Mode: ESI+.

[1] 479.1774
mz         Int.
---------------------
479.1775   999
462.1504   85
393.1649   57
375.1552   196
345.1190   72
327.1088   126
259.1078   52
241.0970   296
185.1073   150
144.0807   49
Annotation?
Candidate ion formulas, none certain: C21H27N4O9+ 0.74. Top candidate: [M+H]+ of C21H26N4O9. Under C21H27N4O9+: fragments: 462.1504 C21H24N3O9+, 393.1649 C19H25N2O7+, 375.1552 C19H23N2O6+, 327.1088 C16H15N4O4+, 259.1078 C14H15N2O3+, 241.0970 C14H13N2O2+, 185.1073 C12H13N2+, 144.0807 C10H10N+. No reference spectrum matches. Collision energy 27.5.

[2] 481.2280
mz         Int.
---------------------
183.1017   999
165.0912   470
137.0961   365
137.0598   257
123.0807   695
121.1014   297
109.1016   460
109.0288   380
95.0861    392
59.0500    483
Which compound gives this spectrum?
Low-mass fragments fit 165.0912 C10H13O2+, 137.0961 C9H13O+, 137.0598 C8H9O2+, 123.0807 C8H11O+, 121.1014 C9H13+, 109.1016 C8H13+, 109.0288 C6H5O2+, 95.0861 C7H11+. No formula scored well. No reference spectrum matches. Collision energy 27.5.

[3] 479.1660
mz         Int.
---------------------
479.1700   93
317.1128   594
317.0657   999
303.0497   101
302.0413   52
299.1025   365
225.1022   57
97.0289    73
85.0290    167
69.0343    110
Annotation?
Precursor loses C6H10O5 to 317.1128, C6H12O6 to 299.1025. Candidate ion formulas, none certain: C22H27N2O10+ 0.72. Top candidate: [M+H]+ of C22H26N2O10. Under C22H27N2O10+: fragments: 317.1128 C16H17N2O5+, 317.0657 C16H13O7+, 303.0497 C15H11O7+, 299.1025 C16H15N2O4+, 225.1022 C14H13N2O+, 97.0289 C5H5O2+, 85.0290 C4H5O2+, 69.0343 C4H5O+. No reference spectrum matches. Collision energy 27.5.

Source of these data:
Source given for the study: Carya illinoinensis
Mass spectrometer: Q Exactive
Data set: Reference metabolome of Carya illinoinensis, several tissues, redundant spectra removed
